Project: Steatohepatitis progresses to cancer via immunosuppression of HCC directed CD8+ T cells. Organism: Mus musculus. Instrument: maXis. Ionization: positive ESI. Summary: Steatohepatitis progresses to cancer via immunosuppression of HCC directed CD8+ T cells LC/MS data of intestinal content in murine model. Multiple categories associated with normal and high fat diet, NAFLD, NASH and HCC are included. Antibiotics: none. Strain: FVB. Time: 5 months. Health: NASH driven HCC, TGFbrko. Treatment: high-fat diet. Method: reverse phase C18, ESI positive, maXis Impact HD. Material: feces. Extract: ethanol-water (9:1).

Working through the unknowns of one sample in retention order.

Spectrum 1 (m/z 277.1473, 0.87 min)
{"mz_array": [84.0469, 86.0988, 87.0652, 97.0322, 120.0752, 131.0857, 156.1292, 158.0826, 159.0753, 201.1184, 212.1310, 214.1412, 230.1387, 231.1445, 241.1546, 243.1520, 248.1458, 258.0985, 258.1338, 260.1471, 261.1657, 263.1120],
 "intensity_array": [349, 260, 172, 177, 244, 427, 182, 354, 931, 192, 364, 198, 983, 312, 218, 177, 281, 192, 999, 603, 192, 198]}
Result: Small ions: 131.0857 C10H11+. Formula: undetermined. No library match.

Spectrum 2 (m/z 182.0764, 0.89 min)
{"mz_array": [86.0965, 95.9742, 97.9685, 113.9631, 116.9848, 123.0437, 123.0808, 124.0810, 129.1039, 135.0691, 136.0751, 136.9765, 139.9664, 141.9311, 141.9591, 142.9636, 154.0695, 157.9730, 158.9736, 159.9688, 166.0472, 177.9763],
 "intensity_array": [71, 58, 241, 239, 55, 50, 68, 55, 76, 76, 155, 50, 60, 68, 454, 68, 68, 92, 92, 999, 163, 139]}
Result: Reads as inorganic or metal-containing ion.

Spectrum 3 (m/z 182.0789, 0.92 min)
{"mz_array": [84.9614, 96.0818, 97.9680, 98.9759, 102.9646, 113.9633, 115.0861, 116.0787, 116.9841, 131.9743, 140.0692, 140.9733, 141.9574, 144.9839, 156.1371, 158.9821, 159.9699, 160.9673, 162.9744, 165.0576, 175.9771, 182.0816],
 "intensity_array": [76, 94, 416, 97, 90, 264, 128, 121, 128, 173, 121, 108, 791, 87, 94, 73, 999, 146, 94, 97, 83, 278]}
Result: Reads as inorganic or metal-containing ion.

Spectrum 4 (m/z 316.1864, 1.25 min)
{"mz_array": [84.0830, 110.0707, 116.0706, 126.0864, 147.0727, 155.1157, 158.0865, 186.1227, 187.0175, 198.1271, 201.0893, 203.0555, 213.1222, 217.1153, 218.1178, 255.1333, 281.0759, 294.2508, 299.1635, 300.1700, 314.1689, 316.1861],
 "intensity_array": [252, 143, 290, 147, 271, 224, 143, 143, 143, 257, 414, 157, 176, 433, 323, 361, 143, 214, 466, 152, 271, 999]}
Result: Tentative composition C14H26N3O5+. A better scan would help confirm this.

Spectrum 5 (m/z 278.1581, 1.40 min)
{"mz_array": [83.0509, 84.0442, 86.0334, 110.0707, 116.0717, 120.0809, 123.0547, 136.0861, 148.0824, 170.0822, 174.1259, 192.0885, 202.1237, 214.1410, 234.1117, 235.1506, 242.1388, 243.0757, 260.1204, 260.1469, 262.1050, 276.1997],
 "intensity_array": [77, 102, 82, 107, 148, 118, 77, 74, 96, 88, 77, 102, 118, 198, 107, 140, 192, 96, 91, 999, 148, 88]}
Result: Tentative composition C12H24NO6+. A better scan would help confirm this.

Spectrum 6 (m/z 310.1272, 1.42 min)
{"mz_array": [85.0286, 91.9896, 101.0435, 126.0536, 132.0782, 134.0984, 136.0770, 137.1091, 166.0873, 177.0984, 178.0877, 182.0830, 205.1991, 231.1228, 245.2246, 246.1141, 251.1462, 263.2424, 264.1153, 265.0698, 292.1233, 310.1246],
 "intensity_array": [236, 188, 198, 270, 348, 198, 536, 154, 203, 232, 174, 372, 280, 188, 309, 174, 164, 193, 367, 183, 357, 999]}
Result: Mass differences fit C2H7N to 265.0698. Small ions: 85.0286 C4H5O2+. Formula: undetermined. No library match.

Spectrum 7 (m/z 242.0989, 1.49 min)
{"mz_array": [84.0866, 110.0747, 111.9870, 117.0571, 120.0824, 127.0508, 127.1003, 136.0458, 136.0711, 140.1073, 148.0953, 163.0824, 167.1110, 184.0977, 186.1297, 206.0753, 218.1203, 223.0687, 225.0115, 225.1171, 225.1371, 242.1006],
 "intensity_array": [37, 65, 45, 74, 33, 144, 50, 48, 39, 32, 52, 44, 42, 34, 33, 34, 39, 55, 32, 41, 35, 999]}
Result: Ion formula C9H17NNaO5+; adduct and structure open. This ion alone may not settle the call.

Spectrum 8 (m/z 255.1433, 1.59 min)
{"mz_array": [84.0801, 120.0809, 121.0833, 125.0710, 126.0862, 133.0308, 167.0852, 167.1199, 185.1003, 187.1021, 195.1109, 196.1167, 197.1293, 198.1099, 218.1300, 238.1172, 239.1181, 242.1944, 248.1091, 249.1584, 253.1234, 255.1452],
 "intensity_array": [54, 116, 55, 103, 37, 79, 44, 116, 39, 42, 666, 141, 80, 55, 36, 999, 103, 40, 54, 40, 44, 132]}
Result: Tentative composition C11H19N4O3+. A better scan would help confirm this.
Peak assignments: 255.1452 precursor; 238.1172 C11H16N3O3+; 197.1293 C10H17N2O2+; 125.0710 C6H9N2O+; 120.0809 C8H10N+; 84.0801 C5H10N+

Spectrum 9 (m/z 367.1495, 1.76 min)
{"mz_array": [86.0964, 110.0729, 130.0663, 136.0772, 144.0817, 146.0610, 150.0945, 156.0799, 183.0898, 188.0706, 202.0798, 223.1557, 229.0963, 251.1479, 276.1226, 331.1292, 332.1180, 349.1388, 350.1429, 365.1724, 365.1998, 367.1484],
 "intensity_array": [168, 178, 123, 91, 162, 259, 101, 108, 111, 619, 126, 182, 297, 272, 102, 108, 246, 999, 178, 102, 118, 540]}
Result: Tentatively 1-beta-D-Glucopyranosyl-L-tryptophan, NC(Cc1cn(C2OC(CO)C(O)C(O)C2O)c2ccccc12)C(=O)O or a related isomer (C17H22N2O7, [M+H]+).
Candidates for C17H22N2O7 [M+H]+, with the chance of each: 1-beta-D-Glucopyranosyl-L-tryptophan, NC(Cc1cn(C2OC(CO)C(O)C(O)C2O)c2ccccc12)C(=O)O (0.16); Tryptophan 2-C-mannoside, NC(Cc1c(C2OC(CO)C(O)C(O)C2O)[nH]c2ccccc12)C(=O)O (0.04); none of these (0.80)
Peak assignments: 367.1484 precursor; 349.1388 C17H21N2O6+; 331.1292 C17H19N2O5+; 276.1226 C15H18NO4+; 229.0963 C13H13N2O2+; 223.1557 C13H21NO2+•; 188.0706 C11H10NO2+; 183.0898 C9H13NO3+•; 156.0799 C11H10N+; 86.0964 C5H12N+

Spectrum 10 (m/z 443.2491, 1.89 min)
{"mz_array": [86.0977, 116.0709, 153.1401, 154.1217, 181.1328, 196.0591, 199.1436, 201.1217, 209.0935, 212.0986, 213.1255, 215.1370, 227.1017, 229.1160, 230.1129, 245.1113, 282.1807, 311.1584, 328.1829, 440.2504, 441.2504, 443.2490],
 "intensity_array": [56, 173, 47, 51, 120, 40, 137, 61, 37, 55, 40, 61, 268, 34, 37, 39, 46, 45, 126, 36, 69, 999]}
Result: Ion C20H35N4O7+, likely [M+H]+ of C20H34N4O7; structure open.
Peak assignments: 443.2490 precursor; 311.1584 C15H23N2O5+; 282.1807 C14H24N3O3+; 245.1113 C10H17N2O5+; 230.1129 C9H16N3O4+; 227.1017 C10H15N2O4+; 213.1255 C13H15N3+•; 209.0935 C13H11N3+•; 201.1217 C9H17N2O3+; 199.1436 C10H19N2O2+; 196.0591 C9H10NO4+; 181.1328 C10H17N2O+; 154.1217 C9H16NO+; 116.0709 C5H10NO2+

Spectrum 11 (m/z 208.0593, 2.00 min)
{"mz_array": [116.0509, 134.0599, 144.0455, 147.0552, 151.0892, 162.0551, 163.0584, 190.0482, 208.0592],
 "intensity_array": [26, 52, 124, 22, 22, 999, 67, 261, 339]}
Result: Tentative composition C10H10NO4+. A better scan would help confirm this.
Peak assignments: 208.0592 precursor; 162.0551 C9H8NO2+; 134.0599 C8H8NO+

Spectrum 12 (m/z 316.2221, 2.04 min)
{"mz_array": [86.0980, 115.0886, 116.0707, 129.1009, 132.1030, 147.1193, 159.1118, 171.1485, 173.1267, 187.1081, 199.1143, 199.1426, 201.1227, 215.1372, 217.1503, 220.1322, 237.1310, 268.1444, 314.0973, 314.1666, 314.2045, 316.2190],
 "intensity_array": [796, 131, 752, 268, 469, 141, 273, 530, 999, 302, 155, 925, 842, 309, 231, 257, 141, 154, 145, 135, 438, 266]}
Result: Tentative composition C15H30N3O4+. A better scan would help confirm this.

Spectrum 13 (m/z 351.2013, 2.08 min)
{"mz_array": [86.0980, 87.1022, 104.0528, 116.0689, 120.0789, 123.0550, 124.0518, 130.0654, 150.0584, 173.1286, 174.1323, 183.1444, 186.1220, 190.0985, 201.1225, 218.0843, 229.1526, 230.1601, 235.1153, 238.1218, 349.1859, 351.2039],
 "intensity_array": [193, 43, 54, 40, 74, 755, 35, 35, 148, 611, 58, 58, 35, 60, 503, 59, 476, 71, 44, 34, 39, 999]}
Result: Tentative composition C17H27N4O4+.
Peak assignments: 351.2039 precursor; 238.1218 C16H16NO+; 201.1225 C9H17N2O3+; 173.1286 C8H17N2O2+; 130.0654 C9H8N+; 123.0550 C6H7N2O+

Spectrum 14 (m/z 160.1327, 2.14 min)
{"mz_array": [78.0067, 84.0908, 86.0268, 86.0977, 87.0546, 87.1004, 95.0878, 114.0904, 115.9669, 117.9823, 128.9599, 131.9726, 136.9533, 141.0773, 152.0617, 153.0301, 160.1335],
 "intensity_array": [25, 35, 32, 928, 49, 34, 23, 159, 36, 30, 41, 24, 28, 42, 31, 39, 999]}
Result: Ion formula C8H18NO2+; adduct and structure open. A better scan would help confirm this.

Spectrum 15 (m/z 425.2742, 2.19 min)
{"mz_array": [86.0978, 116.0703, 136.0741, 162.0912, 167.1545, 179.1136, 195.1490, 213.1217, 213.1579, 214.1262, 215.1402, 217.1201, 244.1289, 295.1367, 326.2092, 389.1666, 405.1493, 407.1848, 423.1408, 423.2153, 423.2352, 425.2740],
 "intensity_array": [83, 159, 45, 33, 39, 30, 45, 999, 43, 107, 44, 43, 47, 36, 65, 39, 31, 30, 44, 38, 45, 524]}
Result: Tentative composition C21H37N4O5+.
Candidates for C21H36N4O5 [M+H]+, with the chance of each: CC(C)CC(N)C(=O)NC(C(=O)N1CCCC1C(=O)N1CCCC1C(=O)O)C(C)C (0.20); none of these (0.80)
Peak assignments: 425.2740 precursor; 244.1289 C10H18N3O4+; 213.1217 C10H17N2O3+; 195.1490 C11H19N2O+; 116.0703 C5H10NO2+

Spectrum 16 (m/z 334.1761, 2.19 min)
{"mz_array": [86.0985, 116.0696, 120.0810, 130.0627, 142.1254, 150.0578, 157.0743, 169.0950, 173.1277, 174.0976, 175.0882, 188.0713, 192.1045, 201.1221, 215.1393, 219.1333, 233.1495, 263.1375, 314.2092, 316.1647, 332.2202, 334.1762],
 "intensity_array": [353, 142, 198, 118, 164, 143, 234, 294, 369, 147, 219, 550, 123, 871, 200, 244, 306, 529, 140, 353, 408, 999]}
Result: Mass differences fit H2O to 316.1647. Small ions: 120.0810 C8H10N+, 116.0696 C5H10NO2+. Possible markers: 120.0810 (phenylalanine immonium). Candidate ion formulas, none certain: C17H24N3O4+ 0.35. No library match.

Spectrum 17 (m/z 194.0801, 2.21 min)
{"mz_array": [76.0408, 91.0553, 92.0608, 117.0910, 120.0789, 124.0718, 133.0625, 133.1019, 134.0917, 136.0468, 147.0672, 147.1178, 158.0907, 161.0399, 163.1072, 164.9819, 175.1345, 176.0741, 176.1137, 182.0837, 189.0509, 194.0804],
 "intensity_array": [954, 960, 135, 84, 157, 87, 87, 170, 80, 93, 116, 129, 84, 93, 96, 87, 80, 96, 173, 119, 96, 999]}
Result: Ion formula C10H12NO3+; adduct and structure open. A better scan would help confirm this.

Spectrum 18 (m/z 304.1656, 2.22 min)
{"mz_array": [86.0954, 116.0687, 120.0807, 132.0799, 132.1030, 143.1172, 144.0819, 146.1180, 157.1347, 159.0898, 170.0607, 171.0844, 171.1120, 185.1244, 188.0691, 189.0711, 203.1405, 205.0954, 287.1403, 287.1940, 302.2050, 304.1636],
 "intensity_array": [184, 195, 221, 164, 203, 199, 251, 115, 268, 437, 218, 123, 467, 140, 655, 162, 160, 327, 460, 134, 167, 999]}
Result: [M+H]+ of C16H21N3O3; probably Val-trp, CC(C)C(N)C(=O)NC(Cc1c[nH]c2ccccc12)C(=O)O or a near isomer. Likely class: Carboxylic acids and derivatives.
Candidates for C16H21N3O3 [M+H]+, with the chance of each: 2-(2-aminopentanoylamino)-3-(1H-indol-3-yl)propanoic acid, CCCC(N)C(=O)NC(Cc1c[nH]c2ccccc12)C(=O)O (0.21); Val-trp, CC(C)C(N)C(=O)NC(Cc1c[nH]c2ccccc12)C(=O)O (0.18); tryptophylvaline, CC(C)C(NC(=O)C(N)Cc1c[nH]c2ccccc12)C(=O)O (0.05); none of these (0.56)
Peak assignments: 304.1636 precursor; 287.1403 C16H19N2O3+; 203.1405 C12H17N3+•; 188.0691 C11H10NO2+; 171.1120 C8H15N2O2+; 170.0607 C11H8NO+; 146.1180 C7H16NO2+; 143.1172 C7H15N2O+; 132.0799 C9H10N+; 120.0807 C8H10N+; 86.0954 C5H12N+

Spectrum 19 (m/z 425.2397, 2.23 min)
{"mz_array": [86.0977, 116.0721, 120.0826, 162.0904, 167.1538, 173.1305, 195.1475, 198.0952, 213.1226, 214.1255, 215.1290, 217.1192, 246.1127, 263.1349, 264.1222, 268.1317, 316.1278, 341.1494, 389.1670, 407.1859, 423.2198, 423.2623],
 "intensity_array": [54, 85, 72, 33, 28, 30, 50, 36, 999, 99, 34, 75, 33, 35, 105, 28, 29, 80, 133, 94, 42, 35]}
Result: Tentative composition C20H33N4O6+. A better scan would help confirm this.
Peak assignments: 264.1222 C14H18NO4+; 217.1192 C9H17N2O4+; 213.1226 C10H17N2O3+

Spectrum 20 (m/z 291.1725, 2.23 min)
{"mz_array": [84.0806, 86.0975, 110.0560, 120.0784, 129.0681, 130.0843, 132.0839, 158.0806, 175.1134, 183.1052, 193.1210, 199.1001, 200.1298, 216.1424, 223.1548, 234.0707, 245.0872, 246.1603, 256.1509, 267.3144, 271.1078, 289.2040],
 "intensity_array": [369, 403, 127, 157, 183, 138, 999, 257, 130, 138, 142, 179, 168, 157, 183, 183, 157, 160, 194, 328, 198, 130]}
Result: Small ions: 84.0806 C5H10N+. Possible markers: 84.0806 (lysine or pipecolate immonium). Formula: undetermined. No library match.

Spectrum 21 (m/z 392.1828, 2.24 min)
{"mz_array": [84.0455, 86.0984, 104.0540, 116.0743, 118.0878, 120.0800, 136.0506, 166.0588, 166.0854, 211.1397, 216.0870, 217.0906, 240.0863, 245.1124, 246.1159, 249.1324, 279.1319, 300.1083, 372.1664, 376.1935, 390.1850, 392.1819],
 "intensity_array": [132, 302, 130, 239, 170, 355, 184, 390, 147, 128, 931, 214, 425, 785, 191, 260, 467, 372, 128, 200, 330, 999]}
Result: Small ions: 120.0800 C8H10N+. Possible markers: 120.0800 (phenylalanine immonium). Formula: undetermined. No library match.

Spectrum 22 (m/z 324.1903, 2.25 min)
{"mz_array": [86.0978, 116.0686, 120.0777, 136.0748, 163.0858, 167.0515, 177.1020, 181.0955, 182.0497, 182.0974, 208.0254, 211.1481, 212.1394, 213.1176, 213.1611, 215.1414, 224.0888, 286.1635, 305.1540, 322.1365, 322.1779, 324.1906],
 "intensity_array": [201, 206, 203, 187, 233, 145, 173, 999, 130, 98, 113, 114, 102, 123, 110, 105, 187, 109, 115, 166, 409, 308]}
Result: Tentative composition C16H26N3O4+. This spectrum alone may not be enough to confirm it.
